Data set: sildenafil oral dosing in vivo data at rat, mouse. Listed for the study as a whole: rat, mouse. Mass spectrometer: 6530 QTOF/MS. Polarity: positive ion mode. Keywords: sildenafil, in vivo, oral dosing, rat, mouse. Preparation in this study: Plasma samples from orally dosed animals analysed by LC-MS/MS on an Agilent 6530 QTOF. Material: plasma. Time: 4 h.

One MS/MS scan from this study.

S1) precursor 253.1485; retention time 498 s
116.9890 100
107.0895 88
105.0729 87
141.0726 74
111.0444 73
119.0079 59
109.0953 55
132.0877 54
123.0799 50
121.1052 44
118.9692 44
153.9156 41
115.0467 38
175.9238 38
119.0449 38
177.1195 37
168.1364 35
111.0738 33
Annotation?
Precursor loses C5H8O4 to 121.1052, C6H10O4 to 107.0895.
